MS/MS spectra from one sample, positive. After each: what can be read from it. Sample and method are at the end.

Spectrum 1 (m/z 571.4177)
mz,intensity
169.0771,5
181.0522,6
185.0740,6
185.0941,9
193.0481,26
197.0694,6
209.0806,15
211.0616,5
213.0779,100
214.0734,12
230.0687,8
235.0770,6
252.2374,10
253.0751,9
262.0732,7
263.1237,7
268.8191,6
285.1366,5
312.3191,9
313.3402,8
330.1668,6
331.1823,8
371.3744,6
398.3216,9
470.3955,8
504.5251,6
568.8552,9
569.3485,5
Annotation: Tentative composition C32H59O8+. A better scan would help confirm this. Eluted at 574 s.

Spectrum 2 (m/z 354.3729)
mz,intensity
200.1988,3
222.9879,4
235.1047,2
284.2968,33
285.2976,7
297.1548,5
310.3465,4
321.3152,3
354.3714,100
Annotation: C23H48NO+; most likely C23H47NO as [M+H]+. No structure assigned. Eluted at 575 s.

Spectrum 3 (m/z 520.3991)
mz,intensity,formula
190.1235,8,
191.1055,20,C12H15O2+
208.1346,5,
209.1191,8,
219.1047,4,
232.1318,13,
233.1398,3,
237.1127,3,
250.1432,100,C14H20NO3+
251.1459,18,
278.1389,23,C15H20NO4+
279.1418,5,
296.1481,20,C15H22NO5+
297.1530,4,
408.2731,19,C23H38NO5+
409.2795,8,
520.3981,36,precursor
Annotation: Tentative composition C31H54NO5+. A better scan would help confirm this. Eluted at 576 s.

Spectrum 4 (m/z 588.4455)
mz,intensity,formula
177.0493,3,
185.0830,4,
193.0484,12,C10H9O4+
195.0677,25,C13H9NO+•
197.0761,3,
211.0606,13,C10H11O5+
213.0751,100,C10H13O5+
214.0759,10,
238.9721,3,
293.0775,4,
305.1659,4,
368.1460,4,
479.2579,26,
480.2766,3,
535.3242,3,
Annotation: Tentative composition C32H62NO8+. This ion alone may not settle the call. Eluted at 576 s.

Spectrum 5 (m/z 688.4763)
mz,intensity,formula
216.1367,3,C12H19NNaO+
235.1536,2,C11H23O5+
244.1282,2,
249.0715,2,
251.0893,11,C11H16NaO5+
253.1081,2,C13H17O5+
253.2615,2,
280.1548,2,C15H22NO4+
291.1409,2,C11H24NaO7+
306.1382,2,
308.1506,8,
309.1566,4,
404.2001,2,
462.2304,2,
516.3328,7,
517.3319,2,
537.4838,4,
551.5069,2,
574.3353,5,C30H49NNaO8+
576.3505,6,C30H51NNaO8+
577.3564,7,C30H52NNaO8+•
627.4487,2,
628.4531,23,C36H63NNaO6+ (C2H4O2 lost)
629.4558,12,
630.4632,2,
632.4581,4,
686.4590,14,
688.4763,100,precursor
Annotation: Tentative composition C38H67NNaO8+. A better scan would help confirm this. Eluted at 581 s.

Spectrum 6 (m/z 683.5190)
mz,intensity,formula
216.1370,7,C14H18NO+
234.1480,8,C14H20NO2+
244.1340,14,C15H18NO2+
246.1439,4,
251.0945,7,
262.1443,19,C15H20NO3+
272.1251,5,
278.1407,6,
280.1549,14,C15H22NO4+
281.1551,4,
288.1210,11,C13H20O7+•
289.1358,3,
290.1371,28,C16H20NO4+
308.1489,100,C16H22NO5+
309.1548,11,
310.1628,3,
326.1589,3,
336.2121,4,
340.2074,5,
514.3168,4,
519.3677,5,
574.3391,6,
Annotation: Tentative composition C38H71N2O8+. This ion alone may not settle the call. Eluted at 583 s.

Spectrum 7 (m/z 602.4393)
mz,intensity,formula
194.1648,1,
225.0698,3,
227.0912,4,C11H15O5+
275.1921,1,
376.1725,4,C18H27NNaO6+
378.1881,4,C18H29NNaO6+
379.1984,1,
416.2397,1,
433.2641,1,
488.3009,14,
489.3007,5,
490.3148,37,C26H45NNaO6+
491.3129,8,
492.3291,2,
545.3829,3,
600.4219,13,
600.4963,2,
602.4390,100,precursor
Annotation: Tentative composition C34H61NNaO6+. A better scan would help confirm this. Eluted at 585 s.

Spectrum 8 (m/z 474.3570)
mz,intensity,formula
178.0810,4,
206.1182,8,C12H16NO2+
222.1078,13,
223.0009,3,
231.1061,3,
231.1748,5,C16H23O+
250.1073,27,C13H16NO4+
251.1101,3,
270.2243,5,
288.2320,100,C19H30NO+
289.2354,14,
290.2378,3,
305.1256,3,
309.1994,3,
316.2268,30,C20H30NO2+
317.2302,7,
344.2176,4,
362.2301,84,
363.2380,9,
448.3498,3,
Annotation: Tentative composition C29H48NO4+. A better scan would help confirm this. Eluted at 585 s.

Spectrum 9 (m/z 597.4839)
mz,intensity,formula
190.1228,6,C12H16NO+
192.1363,31,
216.1043,4,
218.1163,11,
219.1204,4,
220.0968,13,C12H14NO3+
221.1054,4,
223.1192,3,
225.0743,8,
234.1082,7,
236.1251,17,
238.1381,8,
262.1074,24,C14H16NO4+
264.1227,100,C14H18NO4+
265.1266,15,
266.1286,5,
280.1097,3,
282.1376,11,
376.1679,3,
488.2940,34,
489.3072,5,
595.4565,5,
Annotation: Tentative composition C34H65N2O6+. This ion alone may not settle the call. Eluted at 586 s.

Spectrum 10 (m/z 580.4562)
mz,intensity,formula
190.1267,15,
191.1077,4,
192.1390,24,C12H18NO+
193.1408,13,
194.0935,6,
206.1257,5,
216.1025,7,C13H14NO2+
218.1150,21,
219.1223,6,C10H19O5+
220.0954,46,
234.1133,7,C13H16NO3+
236.1273,35,C13H18NO3+
237.1148,6,
237.1360,10,C13H19NO3+•
253.1613,6,
254.1462,6,
262.1058,60,
264.1224,100,C14H18NO4+
265.1309,22,C14H19NO4+•
282.1320,11,C14H20NO5+
298.3069,4,
314.3403,4,
382.3583,4,
413.1765,4,
470.1956,16,
471.2349,4,
526.2490,5,
578.5522,4,
Annotation: Tentative composition C34H62NO6+. This ion alone may not settle the call. Eluted at 586 s.

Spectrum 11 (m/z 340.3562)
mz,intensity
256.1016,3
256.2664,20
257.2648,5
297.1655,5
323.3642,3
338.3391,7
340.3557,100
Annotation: The ion is C22H46NO+. A better scan would help confirm this. Eluted at 589 s.

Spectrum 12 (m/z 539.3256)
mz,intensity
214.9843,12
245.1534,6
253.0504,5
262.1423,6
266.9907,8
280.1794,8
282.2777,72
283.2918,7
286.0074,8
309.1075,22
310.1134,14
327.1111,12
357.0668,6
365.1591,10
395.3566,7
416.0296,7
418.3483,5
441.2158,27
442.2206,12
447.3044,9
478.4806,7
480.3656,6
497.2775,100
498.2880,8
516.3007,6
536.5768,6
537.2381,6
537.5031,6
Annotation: The ion is C31H49NaO4P+. This ion alone may not settle the call. Eluted at 590 s.

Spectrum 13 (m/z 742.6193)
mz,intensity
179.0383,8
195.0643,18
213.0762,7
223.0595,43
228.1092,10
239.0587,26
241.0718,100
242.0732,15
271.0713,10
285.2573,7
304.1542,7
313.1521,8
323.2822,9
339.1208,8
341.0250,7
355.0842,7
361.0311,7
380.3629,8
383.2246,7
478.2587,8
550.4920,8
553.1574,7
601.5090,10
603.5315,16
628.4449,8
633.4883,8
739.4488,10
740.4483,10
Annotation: Tentative composition C43H84NO8+. Eluted at 593 s.

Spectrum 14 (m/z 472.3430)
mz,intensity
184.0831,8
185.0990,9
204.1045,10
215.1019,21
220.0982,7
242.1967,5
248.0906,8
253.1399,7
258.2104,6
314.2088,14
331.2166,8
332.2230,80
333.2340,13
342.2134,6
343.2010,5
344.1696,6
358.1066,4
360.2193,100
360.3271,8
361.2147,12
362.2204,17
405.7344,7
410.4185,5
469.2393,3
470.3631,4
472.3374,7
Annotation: Tentative composition C29H46NO4+. A better scan would help confirm this. Eluted at 594 s.

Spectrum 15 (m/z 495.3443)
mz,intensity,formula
177.0013,7,
184.0091,5,
197.0936,7,C12H14NaO+
215.1034,8,C12H16NaO2+
234.0808,9,
243.0609,6,
269.0347,9,
271.0972,25,
271.2753,9,
305.1977,4,
327.1062,7,
383.2180,100,C22H32NaO4+
384.2275,22,C22H33NaO4+•
385.2129,6,
427.2169,7,
433.2795,13,
479.4721,10,
493.1194,4,
495.3444,85,precursor
Annotation: Tentative composition C30H48NaO4+. Likely class: Benzene and substituted derivatives. Eluted at 595 s.

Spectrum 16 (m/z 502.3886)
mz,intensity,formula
177.0890,7,
209.1965,7,
214.1281,9,
217.1240,10,
232.1078,7,
260.1251,38,
261.1360,9,
265.0115,9,
278.1424,9,
279.1499,9,
280.0808,7,
295.0584,12,
311.0876,7,
333.1819,9,
344.2542,7,
361.8077,7,
369.4536,8,
370.2168,6,
370.2904,6,
372.2553,28,
373.2567,9,
390.2630,100,C23H36NO4+
391.2429,8,
391.2748,18,
393.2690,7,
393.8177,6,
500.2688,9,
500.4905,7,
Annotation: Tentative composition C31H52NO4+. Likely class: Quinolines and derivatives. Eluted at 595 s.

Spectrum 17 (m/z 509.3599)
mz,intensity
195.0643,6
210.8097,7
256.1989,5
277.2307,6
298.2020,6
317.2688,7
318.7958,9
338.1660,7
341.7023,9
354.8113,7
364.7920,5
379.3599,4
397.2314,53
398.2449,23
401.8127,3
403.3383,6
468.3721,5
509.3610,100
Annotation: Tentative composition C31H50NaO4+. This ion alone may not settle the call. Eluted at 598 s.

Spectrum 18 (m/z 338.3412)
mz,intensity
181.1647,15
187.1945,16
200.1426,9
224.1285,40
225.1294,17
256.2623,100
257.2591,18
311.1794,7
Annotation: The ion is C22H44NO+. A better scan would help confirm this. Eluted at 599 s.

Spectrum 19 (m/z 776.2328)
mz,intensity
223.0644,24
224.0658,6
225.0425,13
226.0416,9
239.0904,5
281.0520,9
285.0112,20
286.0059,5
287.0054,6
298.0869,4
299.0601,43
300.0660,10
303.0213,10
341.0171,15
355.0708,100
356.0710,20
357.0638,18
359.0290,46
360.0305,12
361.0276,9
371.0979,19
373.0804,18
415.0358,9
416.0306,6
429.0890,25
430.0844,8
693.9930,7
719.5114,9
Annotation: Reads as siloxane background ion. Eluted at 600 s.

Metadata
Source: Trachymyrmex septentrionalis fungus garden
Instrument: maXis
Extract: dichloromethane/methanol
Material: fungus garden
Method: C18 reversed phase, ESI, maXis Q-TOF
Dataset: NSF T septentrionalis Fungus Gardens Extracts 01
